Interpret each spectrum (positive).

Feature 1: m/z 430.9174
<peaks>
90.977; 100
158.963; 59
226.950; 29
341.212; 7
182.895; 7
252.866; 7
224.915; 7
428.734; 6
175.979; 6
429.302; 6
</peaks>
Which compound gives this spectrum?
Reads as inorganic or metal-containing ion. Confidence 0.80. Retention time: 6.8 min.

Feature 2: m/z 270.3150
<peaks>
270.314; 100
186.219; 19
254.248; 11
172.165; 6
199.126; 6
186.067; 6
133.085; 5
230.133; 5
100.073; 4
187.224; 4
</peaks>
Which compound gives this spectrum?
Tentative composition C18H40N+. Retention time: 6.9 min.

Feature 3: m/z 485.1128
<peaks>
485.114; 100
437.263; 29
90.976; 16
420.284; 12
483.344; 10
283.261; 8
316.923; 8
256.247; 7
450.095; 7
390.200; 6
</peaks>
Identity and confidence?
Tentative composition C23H21F3N2NaO3S+. This ion alone may not settle the call. Retention time: 6.8 min.

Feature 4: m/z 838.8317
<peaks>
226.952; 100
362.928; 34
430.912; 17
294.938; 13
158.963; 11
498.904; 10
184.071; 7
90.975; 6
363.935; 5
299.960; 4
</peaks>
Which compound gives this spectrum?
Reads as salt cluster ion (C9H8O17F12P2Na7+). Confidence 0.76. Retention time: 7.0 min.

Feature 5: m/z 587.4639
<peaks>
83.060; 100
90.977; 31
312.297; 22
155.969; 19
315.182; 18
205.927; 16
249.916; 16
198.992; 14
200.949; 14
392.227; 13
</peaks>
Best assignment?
Fragments with one fitting formula: 83.060 C4H7N2+. Retention time: 7.0 min.

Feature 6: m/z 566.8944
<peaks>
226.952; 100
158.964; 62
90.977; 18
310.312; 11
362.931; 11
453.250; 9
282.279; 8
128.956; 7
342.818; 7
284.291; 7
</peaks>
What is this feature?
Reads as inorganic or metal-containing ion. Confidence 0.80. Retention time: 7.0 min.

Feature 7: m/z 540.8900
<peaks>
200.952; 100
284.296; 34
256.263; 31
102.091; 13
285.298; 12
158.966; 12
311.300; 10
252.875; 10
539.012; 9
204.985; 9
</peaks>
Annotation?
Reads as inorganic or metal-containing ion. A better scan would help confirm this. Confidence 0.74. Retention time: 6.9 min.

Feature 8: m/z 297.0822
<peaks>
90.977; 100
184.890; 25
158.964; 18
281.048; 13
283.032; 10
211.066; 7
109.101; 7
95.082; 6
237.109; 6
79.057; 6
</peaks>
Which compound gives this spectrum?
Reads as inorganic or metal-containing ion. Confidence 0.80. Retention time: 6.8 min.

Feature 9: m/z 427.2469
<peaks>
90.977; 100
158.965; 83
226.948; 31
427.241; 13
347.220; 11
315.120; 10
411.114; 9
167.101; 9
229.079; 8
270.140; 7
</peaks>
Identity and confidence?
Tentative composition C24H36NaO5+. A better scan would help confirm this. Much of the strong signal is not assigned to this ion. Retention time: 6.9 min.

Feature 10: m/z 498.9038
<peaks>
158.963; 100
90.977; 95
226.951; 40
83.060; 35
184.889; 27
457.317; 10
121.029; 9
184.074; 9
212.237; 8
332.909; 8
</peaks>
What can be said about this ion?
Reads as inorganic or metal-containing ion. Confidence 0.80. Retention time: 6.9 min.

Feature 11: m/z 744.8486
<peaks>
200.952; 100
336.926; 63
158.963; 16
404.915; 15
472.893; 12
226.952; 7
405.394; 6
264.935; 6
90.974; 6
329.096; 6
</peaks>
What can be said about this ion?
Reads as salt cluster ion (C8H13O22PNa11+). Confidence 0.62. Retention time: 7.0 min.

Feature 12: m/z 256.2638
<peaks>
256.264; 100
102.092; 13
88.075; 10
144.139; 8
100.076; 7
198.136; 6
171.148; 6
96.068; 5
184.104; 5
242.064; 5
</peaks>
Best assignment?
Ion C16H34NO+, likely [M+H]+ of C16H33NO; structure open. Retention time: 6.9 min.

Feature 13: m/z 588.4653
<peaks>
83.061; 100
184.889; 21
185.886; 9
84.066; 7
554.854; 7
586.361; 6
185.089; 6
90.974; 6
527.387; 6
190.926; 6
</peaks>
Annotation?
Fragments with one fitting formula: 83.061 C4H7N2+. Retention time: 7.0 min.

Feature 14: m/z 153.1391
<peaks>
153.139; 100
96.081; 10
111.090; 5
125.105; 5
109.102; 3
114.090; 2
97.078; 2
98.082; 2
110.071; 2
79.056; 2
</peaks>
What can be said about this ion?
Composition C9H17N2+; not identified further. Retention time: 7.0 min.

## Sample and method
Acquired on: maXis
Preparation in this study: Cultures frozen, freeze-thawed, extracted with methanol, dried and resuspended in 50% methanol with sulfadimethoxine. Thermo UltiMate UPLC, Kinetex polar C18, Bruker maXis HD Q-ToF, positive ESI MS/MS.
Extract: methanol
Run type: medium control
Method: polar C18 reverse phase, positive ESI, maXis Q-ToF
Time: 72 h anaerobic incubation
Title: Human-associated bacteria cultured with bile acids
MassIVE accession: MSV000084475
